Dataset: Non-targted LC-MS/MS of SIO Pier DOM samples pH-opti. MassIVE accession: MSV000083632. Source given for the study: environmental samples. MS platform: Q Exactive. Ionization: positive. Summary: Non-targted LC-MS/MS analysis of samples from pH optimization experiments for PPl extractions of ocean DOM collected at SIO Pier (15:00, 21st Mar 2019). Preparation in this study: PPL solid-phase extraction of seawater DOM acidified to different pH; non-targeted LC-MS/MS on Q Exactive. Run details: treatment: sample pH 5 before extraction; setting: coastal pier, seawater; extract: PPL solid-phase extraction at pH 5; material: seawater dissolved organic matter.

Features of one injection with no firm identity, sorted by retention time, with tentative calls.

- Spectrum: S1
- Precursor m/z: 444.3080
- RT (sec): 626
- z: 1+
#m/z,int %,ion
83.0856,18.16,C6H11+
98.9841,7.21,H4O4P+
101.0960,24.90,C6H13O+
124.9997,3.90,
142.1225,4.85,
143.0103,12.78,C2H8O5P+
199.0728,100.00,C6H16O5P+
222.0399,3.33,
225.0889,2.55,
243.0992,3.11,
299.1617,85.45,C12H28O6P+
399.2504,54.49,C18H40O7P+ loss of C2H7N
-> C20H47NO7P+; most likely C20H43O7P as [M+NH4]+. No structure assigned. Estimated probability 0.85.
Chance of each structure for C20H43O7P [M+NH4]+: CCCCCCOCCOP(=O)(OCCOCCCC)OCCOCCCC (in silico) 10%; something else 90%

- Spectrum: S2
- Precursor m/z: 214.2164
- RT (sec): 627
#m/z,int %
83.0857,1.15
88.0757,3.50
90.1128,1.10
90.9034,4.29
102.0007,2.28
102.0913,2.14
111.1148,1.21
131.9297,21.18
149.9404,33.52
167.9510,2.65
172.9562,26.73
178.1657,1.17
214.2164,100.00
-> Likely inorganic or metal-containing ion. Estimated probability 0.80.

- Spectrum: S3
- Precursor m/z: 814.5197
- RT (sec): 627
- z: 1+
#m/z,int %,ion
83.0857,9.04,C6H11+
98.9841,3.63,
101.0961,12.13,C6H13O+ (piece *CCOCCCC)
143.0103,5.97,C2H8O5P+
199.0728,59.57,C6H16O5P+
299.1618,64.60,C12H28O6P+ (piece *OP(=O)(OCCOCCCC)OCCOCCCC)
399.2505,100.00,C18H40O7P+
-> [2M+NH4]+ of C18H39O7P, probably Tri(butoxyethyl)phosphate, CCCCOCCOP(=O)(OCCOCCCC)OCCOCCCC. Another ion of the same compound would help confirm this. Estimated probability 0.76.

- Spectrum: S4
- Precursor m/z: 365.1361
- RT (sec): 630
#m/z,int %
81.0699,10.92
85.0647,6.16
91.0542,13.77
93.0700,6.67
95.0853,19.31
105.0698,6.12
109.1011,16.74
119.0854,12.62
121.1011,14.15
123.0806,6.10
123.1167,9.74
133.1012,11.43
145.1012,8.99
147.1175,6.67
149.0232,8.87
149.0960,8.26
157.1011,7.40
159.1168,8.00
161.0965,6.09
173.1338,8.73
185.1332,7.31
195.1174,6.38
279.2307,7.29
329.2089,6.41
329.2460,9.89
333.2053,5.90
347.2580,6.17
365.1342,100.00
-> Formula candidates: C20H20F3O3+ (score 0.47, explains 87%). Fragments with one fitting formula: 159.1168 C12H15+, 157.1011 C12H13+, 149.0960 C10H13O+, 145.1012 C11H13+, 133.1012 C10H13+, 123.1167 C9H15+, 123.0806 C8H11O+, 121.1011 C9H13+, 119.0854 C9H11+, 109.1011 C8H13+, 105.0698 C8H9+, 95.0853 C7H11+, 93.0700 C7H9+, 91.0542 C7H7+, 85.0647 C5H9O+, 81.0699 C6H9+. Commonly read as 91.0542 (benzyl or tropylium), though other structures fit.

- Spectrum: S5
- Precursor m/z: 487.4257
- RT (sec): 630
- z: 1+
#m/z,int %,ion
81.0700,30.76,C6H9+
83.0858,11.13,C6H11+
84.0809,7.98,C5H10N+
88.0759,8.79,C4H10NO+
93.0699,9.31,C7H9+
95.0855,33.84,C7H11+
97.1011,14.53,C7H13+
107.0857,15.93,C8H11+
109.1012,25.73,C8H13+
111.1170,8.01,C8H15+
112.0755,15.60,C6H10NO+
114.0914,37.30,C6H12NO+
121.1013,11.05,C9H13+
123.1167,13.37,C9H15+
125.0962,11.41,C8H13O+
130.0860,13.17,C6H12NO2+
135.1165,13.95,C10H15+
137.1324,14.20,C10H17+
147.1126,84.77,C6H15N2O2+
149.1321,19.21,C11H17+
189.1123,10.49,
197.1648,16.06,C11H21N2O+
215.1755,38.62,C11H23N2O2+
315.2810,11.39,
351.3014,8.67,C21H39N2O2+
419.3629,93.65,C26H47N2O2+ loss of C5H8
469.3496,8.98,
487.4280,100.00,C31H55N2O2+ precursor
-> Tentative composition C31H55N2O2+. Estimated probability 0.89.

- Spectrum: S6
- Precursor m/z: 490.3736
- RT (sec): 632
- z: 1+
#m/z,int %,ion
86.0964,3.45,
104.1069,93.75,C5H14NO+
132.1018,18.81,C6H14NO2+
490.3737,100.00,C26H52NO7+ precursor
-> [M+H]+ of C26H51NO7; probably LDGCC 16:0, CCCCCCCCCCCCCCCC(=O)OCC(O)COC(OCC[N+](C)(C)C)C(=O)[O-] or a near isomer. Estimated probability 0.84.
Chance of each structure for C26H51NO7 [M+H]+: LDGCC 16:0, CCCCCCCCCCCCCCCC(=O)OCC(O)COC(OCC[N+](C)(C)C)C(=O)[O-] 84%; something else 16%

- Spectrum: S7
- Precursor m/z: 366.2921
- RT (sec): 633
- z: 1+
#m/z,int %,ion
83.0858,1.61,
91.0542,47.36,C7H7+
95.0857,1.33,
97.1014,1.27,
109.1016,1.66,
136.1119,1.74,
156.1747,3.22,C10H22N+
158.1910,1.23,
184.2057,3.78,C12H26N+
186.2221,1.42,
190.1362,2.72,C10H21ClN+
218.1678,1.81,
238.2528,22.92,C16H32N+
240.2688,4.43,C16H34N+
274.2295,8.72,C16H33ClN+ loss of C7H8
325.1783,2.16,
325.2145,1.32,
330.3172,61.38,
366.2930,100.00,C23H41ClN+ precursor
-> C23H41ClN+; most likely C23H40ClN as [M+H]+. No structure assigned. Class: Benzene and substituted derivatives. Estimated probability 0.94.

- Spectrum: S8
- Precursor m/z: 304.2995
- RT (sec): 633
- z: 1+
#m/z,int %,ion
91.0542,35.08,C7H7+
136.1118,0.73,
149.1326,0.93,
212.2373,21.31,C14H30N+ loss of C7H8
220.1697,0.76,
263.2011,0.75,
304.3000,100.00,C21H38N+ precursor
-> C21H38N+; most likely C21H38N as [M]+. No structure assigned. Class: Benzene and substituted derivatives. Estimated probability 0.86.
Chance of each structure for C21H38N [M]+: Benzododecinium, CCCCCCCCCCCC[N+](C)(C)Cc1ccccc1 30%; benzyl-dodecan-2-yl-dimethylazanium, CCCCCCCCCCC(C)[N+](C)(C)Cc1ccccc1 5%; something else 65%

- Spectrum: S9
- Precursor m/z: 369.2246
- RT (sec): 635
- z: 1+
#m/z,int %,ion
81.0701,2.49,C6H9+
83.0854,1.43,C6H11+
91.0541,7.73,C7H7+
92.0576,2.62,
93.0697,2.22,C7H9+
95.0854,3.57,C7H11+
107.0857,2.26,C8H11+
109.1011,2.23,C8H13+
119.0855,2.81,C9H11+
121.1011,3.26,C9H13+
123.1170,2.56,C9H15+
131.0855,1.88,C10H11+
133.1012,3.60,C10H13+
145.1013,2.04,C11H13+
147.0803,1.57,C10H11O+
147.1169,1.93,C11H15+
157.1015,2.37,C12H13+
159.1176,1.66,C12H15+
171.1174,1.43,C13H15+
185.1327,1.51,C14H17+
197.1336,1.58,
239.2564,3.37,
324.3253,6.38,
331.3200,10.19,
333.2035,1.62,
337.1817,1.87,
351.2307,2.14,
369.2237,100.00,C18H34NaO6+ precursor
-> Tentative composition C18H34NaO6+. The call may need more than this one scan. Estimated probability 0.70.

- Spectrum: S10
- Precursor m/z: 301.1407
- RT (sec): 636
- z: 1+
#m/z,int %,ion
81.0701,38.26,C6H9+
83.0857,31.23,C6H11+
85.1012,18.05,C6H13+
93.0699,21.62,C7H9+
95.0855,36.08,C7H11+
97.1011,28.53,C7H13+
107.0855,26.42,C8H11+
109.1011,27.05,C8H13+
111.1167,14.99,C8H15+
121.1011,48.12,C9H13+
123.1168,14.96,C9H15+
133.1010,21.93,C10H13+
135.1165,31.84,C10H15+
139.1117,18.94,C9H15O+
149.1326,26.48,C11H17+
157.1012,15.84,C12H13+
163.1483,16.60,C12H19+
171.1165,22.30,C13H15+
173.1324,20.29,C13H17+
199.1486,23.02,C15H19+
215.1430,15.77,C15H19O+ loss of CH3NaO3
223.1481,15.09,
241.1594,24.61,
247.2418,32.00,
265.2527,25.97,
269.1534,81.71,
283.2065,19.22,
301.1409,100.00,C16H22NaO4+ precursor
-> C16H22NaO4+; most likely C16H22O4 as [M+Na]+. No structure assigned. Estimated probability 0.91.

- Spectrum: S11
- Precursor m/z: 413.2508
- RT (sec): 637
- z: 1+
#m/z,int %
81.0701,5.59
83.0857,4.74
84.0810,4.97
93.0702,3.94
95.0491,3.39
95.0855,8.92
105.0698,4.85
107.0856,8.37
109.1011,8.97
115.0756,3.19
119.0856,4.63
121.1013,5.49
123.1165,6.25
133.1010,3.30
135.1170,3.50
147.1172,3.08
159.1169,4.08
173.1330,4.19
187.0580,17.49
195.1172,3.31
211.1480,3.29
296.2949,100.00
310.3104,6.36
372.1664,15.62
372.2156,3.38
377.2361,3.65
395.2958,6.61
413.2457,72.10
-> Fragments with one fitting formula: 123.1165 C9H15+, 121.1013 C9H13+, 109.1011 C8H13+, 107.0856 C8H11+, 95.0855 C7H11+, 81.0701 C6H9+.

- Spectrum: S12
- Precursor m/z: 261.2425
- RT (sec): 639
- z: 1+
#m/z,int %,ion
85.1012,37.33,C6H13+
89.0597,100.00,
99.1168,2.11,
107.0702,78.37,C4H11O3+
130.0862,8.31,
-> [M+H]+ of C15H32O3; probably 2-(2-undecoxyethoxy)ethanol, CCCCCCCCCCCOCCOCCO or a near isomer. Class: Organooxygen compounds. Estimated probability 0.72.
Chance of each structure for C15H32O3 [M+H]+: 2-(2-undecoxyethoxy)ethanol, CCCCCCCCCCCOCCOCCO 72%; something else 28%

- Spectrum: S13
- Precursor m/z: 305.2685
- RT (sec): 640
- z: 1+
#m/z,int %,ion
85.1012,18.35,C6H13+
89.0597,100.00,
91.0541,3.40,
107.0703,5.89,C4H11O3+
123.1166,2.02,
130.0862,8.16,
133.0859,20.09,
151.0965,36.55,C6H15O4+
213.2407,2.27,
-> [M+H]+ of C17H36O4; probably 2-[2-(2-undecoxyethoxy)ethoxy]ethanol, CCCCCCCCCCCOCCOCCOCCO or a near isomer. Class: Organooxygen compounds. Estimated probability 0.71.
Chance of each structure for C17H36O4 [M+H]+: 2-[2-(2-undecoxyethoxy)ethoxy]ethanol, CCCCCCCCCCCOCCOCCOCCO 71%; 2-[2-[2-(8-methyldecoxy)ethoxy]ethoxy]ethanol, CCC(C)CCCCCCCOCCOCCOCCO 3%; something else 26%

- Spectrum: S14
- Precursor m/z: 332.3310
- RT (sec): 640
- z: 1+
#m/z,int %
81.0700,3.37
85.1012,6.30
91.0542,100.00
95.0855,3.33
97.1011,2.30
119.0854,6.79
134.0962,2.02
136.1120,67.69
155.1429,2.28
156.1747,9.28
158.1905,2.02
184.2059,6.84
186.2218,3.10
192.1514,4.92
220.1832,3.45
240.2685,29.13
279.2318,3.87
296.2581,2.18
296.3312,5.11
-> Formula candidates: C23H42N+ (score 0.85, explains 84%). If C23H42N+: fragment formulas: 240.2685 C16H34N+, 184.2059 C12H26N+, 156.1747 C10H22N+, 136.1120 C9H14N+, 119.0854 C9H11+, 91.0542 C7H7+, 85.1012 C6H13+.

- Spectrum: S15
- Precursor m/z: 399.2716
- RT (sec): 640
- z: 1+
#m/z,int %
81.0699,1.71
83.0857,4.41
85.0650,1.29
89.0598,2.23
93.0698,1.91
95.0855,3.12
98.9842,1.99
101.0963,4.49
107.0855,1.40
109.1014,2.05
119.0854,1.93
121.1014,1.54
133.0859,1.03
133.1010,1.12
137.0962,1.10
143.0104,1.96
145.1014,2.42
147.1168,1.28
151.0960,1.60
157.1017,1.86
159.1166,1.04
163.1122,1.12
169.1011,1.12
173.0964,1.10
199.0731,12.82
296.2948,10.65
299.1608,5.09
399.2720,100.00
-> Fragments with one fitting formula: 169.1011 C13H13+, 159.1166 C12H15+, 147.1168 C11H15+, 145.1014 C11H13+, 137.0962 C9H13O+, 133.1010 C10H13+, 133.0859 C6H13O3+, 121.1014 C9H13+, 119.0854 C9H11+, 109.1014 C8H13+, 107.0855 C8H11+, 101.0963 C6H13O+, 95.0855 C7H11+, 93.0698 C7H9+, 89.0598 C4H9O2+, 85.0650 C5H9O+, 83.0857 C6H11+, 81.0699 C6H9+. Commonly read as 89.0598 (polyethylene glycol unit), though other structures fit.
